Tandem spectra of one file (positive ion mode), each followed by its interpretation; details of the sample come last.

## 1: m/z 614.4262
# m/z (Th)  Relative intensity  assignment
367.3333  1000
385.3473  365  C27H45O+
368.3365  276
141.0194  263  C6H5O4+
255.2108  250  C19H27+
215.1810  194  C16H23+
203.1793  167  C15H23+
201.1611  139
257.2291  124  C19H29+
386.3507  123
243.2101  109  C18H27+
213.1636  96  C16H21+
273.2227  95  C19H29O+
229.1977  95
189.1626  91  C14H21+
159.0298  88  C6H7O5+
191.1812  87  C14H23+
365.3190  84
271.2461  83
383.3277  81
109.1036  77
241.1989  74
161.1321  74  C12H17+
147.1175  73  C11H15+
285.2563  69  C21H33+
205.1906  69
283.2356  68
369.3446  63
121.1039  61
217.1936  60  C16H25+
231.2108  58  C17H27+
368.3004  57
135.1161  56  C10H15+
227.1783  55  C17H23+
441.3283  54
149.1324  53  C11H17+
What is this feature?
Ion C33H60NO9+, likely [M+NH4]+ of C33H56O9; structure open. (p = 0.76). Retention 5.7 min.

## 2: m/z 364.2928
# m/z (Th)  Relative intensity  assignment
364.2932  1000  C21H38N3O2+ (precursor)
332.2681  482  C20H34N3O+ (loss of CH4O)
333.2732  128
304.2717  50  C19H34N3+ (loss of C2H4O2)
121.1014  23  C9H13+
145.1023  21  C11H13+
201.1653  19
213.1687  18
255.2072  18
171.1179  17
95.0742  16
199.1468  16
What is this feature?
Ion formula probably C21H38N3O2+. (p = 0.73). Retention 5.7 min.

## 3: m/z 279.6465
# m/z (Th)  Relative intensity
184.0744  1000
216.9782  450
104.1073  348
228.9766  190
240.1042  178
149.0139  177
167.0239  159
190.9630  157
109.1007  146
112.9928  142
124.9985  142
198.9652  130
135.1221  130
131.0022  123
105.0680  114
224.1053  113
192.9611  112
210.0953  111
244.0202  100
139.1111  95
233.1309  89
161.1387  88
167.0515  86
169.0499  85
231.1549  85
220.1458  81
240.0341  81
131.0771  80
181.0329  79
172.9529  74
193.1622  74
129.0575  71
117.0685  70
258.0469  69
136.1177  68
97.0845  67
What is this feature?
No annotation. Retention 5.8 min.

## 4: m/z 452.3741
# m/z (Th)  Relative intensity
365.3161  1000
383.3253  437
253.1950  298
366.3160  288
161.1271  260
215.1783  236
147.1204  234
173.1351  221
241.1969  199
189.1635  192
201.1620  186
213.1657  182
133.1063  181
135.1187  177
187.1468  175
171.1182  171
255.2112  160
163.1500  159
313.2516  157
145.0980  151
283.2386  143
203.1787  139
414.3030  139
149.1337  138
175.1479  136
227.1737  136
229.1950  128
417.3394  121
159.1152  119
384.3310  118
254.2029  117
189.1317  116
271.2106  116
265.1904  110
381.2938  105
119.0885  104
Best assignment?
The ion is C27H50NO4+. This scan alone may not settle the call. Much of the strong signal is not assigned to this ion. Retention 5.8 min.

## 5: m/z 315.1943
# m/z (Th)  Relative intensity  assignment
187.1115  1000  C13H15O+
199.1126  131
213.1301  119
188.1154  102
171.0786  98
315.1913  98  C18H28NaO3+ (precursor)
227.1494  72
269.1813  63
209.1349  62
145.0671  49
147.0843  48
189.1300  47
131.0832  46
157.0679  40
185.0941  34
227.1794  30
Best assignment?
Ion formula probably C18H28NaO3+. This ion alone may not settle the call. (p = 0.84). Retention 5.8 min.

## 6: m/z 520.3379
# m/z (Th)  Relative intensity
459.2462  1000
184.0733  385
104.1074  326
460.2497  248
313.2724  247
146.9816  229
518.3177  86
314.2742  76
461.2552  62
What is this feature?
The ion is C26H51NO7P+. Much of the strong signal is not assigned to this ion. Retention 5.9 min.

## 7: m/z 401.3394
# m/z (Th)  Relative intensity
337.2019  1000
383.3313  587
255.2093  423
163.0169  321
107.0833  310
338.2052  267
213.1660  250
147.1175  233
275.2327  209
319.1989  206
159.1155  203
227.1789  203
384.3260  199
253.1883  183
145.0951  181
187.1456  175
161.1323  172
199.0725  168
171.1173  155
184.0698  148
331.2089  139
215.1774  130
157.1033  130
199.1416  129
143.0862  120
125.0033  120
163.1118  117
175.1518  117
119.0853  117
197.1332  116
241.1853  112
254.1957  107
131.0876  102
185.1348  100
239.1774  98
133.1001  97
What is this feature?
The ion is C27H45O2+. Much of the strong signal is not assigned to this ion. Retention 5.9 min.

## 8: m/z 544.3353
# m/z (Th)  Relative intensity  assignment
146.9800  1000
184.0743  700
339.2874  657
485.2626  502  C23H43NaO7P+ (loss of C3H9N)
104.1070  249  C5H14NO+
340.2903  185
486.2691  104
142.9365  93
544.3410  83  C26H52NNaO7P+ (precursor)
483.2462  76
125.0040  68
487.2797  61  C23H45NaO7P+ (loss of C3H7N)
341.3021  52  C21H41O3+
185.1357  51
265.2573  49
109.1047  49
135.1177  48  C10H15+
95.0873  45  C7H11+
173.0930  43
361.2638  41
187.1447  41
258.1111  39
486.3277  39
247.2309  39
337.1841  39
119.0885  38
283.2418  36
201.1585  36
501.2913  34
340.2408  33
257.2193  33
486.1861  33
446.3192  32
189.1642  30
What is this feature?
The ion is C26H52NNaO7P+. Class: Glycerophospholipids. (p = 1.00). Retention 6.0 min.

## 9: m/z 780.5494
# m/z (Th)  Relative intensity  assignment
184.0734  1000
146.9819  251  C2H5NaO4P+
597.4848  169
780.5509  112  C42H80NNaO8P+ (precursor)
721.4734  109  C39H71NaO8P+ (loss of C3H9N)
575.5015  82
598.4886  73
722.4794  49
576.5038  33
What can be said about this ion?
Ion formula probably C42H80NNaO8P+. (p = 0.62). Retention 6.0 min.

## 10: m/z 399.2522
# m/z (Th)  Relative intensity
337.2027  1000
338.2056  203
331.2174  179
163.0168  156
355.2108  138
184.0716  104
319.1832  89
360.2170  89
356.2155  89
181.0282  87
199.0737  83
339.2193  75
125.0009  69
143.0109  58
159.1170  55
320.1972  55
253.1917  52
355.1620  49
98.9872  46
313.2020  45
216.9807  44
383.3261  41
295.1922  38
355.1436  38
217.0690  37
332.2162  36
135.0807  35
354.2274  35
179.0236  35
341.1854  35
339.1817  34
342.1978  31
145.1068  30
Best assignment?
Ion formula probably C18H40O7P+. This scan alone may not settle the call. Much of the strong signal is not assigned to this ion. Retention 6.0 min.

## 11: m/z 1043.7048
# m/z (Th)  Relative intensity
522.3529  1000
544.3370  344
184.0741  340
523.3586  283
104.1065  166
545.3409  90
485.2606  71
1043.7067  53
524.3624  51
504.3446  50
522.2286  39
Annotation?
The ion is C52H105N2O14P2+. Much of the strong signal is not assigned to this ion. Retention 6.1 min.

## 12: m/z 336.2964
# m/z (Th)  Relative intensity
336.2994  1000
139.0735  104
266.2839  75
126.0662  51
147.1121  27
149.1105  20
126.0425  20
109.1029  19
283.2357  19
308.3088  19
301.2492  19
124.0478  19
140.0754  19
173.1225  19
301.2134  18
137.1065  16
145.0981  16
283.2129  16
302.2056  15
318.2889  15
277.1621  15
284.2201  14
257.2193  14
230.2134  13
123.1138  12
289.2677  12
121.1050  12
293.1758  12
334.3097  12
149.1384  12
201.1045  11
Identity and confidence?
Ion formula probably C20H38N3O+. This scan alone may not settle the call. Retention 6.2 min.

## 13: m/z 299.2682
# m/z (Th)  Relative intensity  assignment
212.2365  1000  C14H30N+ (loss of C3H5NO2)
299.2713  454  C17H35N2O2+ (precursor)
213.2383  148
145.1015  91  C11H13+
238.2154  91  C15H28NO+ (loss of C2H7NO)
187.1406  80
135.1162  69  C10H15+
238.2518  67  C16H32N+ (loss of CH3NO2)
175.1525  63
281.2509  59
283.2364  54  C16H31N2O2+ (loss of CH4)
255.2403  52  C15H31N2O+ (loss of C2H4O)
213.1356  49
204.1453  44
109.0983  42
131.0859  41  C10H11+
182.1519  40
157.1014  36
121.1015  34
179.1393  34
130.9867  34
126.1285  33
224.0363  33
183.9861  32
113.0692  31
136.1101  31
199.1427  31
What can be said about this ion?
Ion C17H35N2O2+, likely [M+H]+ of C17H34N2O2; structure open. This scan alone may not settle the call. (p = 0.77). Retention 6.2 min.

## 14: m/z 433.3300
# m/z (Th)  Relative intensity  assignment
255.2098  1000  C19H27+
273.2209  727  C19H29O+
256.2138  195
161.1312  151  C12H17+
274.2232  140
415.3168  121  C27H43O3+ (loss of H2O)
147.1166  117  C11H15+
173.1324  77  C13H17+
159.1164  69  C12H15+
357.2798  40
145.1018  33
113.0586  32
433.3299  31  C27H45O4+ (precursor)
Annotation?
Tentatively Barbourgenin, CC1C2C(CC3C4CCC5CC(O)CCC5(C)C4CCC32C)OC12CCC(CO)CO2 or a related isomer (C27H44O4, [M+H]+). (p = 0.50). Retention 6.3 min.

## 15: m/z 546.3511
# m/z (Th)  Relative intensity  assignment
146.9818  1000  C2H5NaO4P+
341.3031  887  C21H41O3+
487.2779  481  C23H45NaO7P+ (loss of C3H9N)
342.3069  237
546.3506  168  C26H54NNaO7P+ (precursor)
488.2854  134
285.2772  82  C18H37O2+
104.1063  72  C5H14NO+
184.0702  65
478.3224  57  C22H50NNaO6P+ (loss of C4H4O)
337.2041  48
267.2668  48  C18H35O+
164.9968  47
544.2701  38
285.2478  34
355.2182  33
What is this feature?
Likely the lipid LPC 18:0 (C26H54NO7P, [M+Na]+). (p = 0.75). Retention 6.3 min.

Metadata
Source given for the study: animalia
MS platform: maXis
Preparation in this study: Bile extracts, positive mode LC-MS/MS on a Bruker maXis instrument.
Method: positive mode LC-MS/MS, maXis
Material: bile
Study: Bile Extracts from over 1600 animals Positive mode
Keywords: Bile Acids, Animals, Bile Salts
Repository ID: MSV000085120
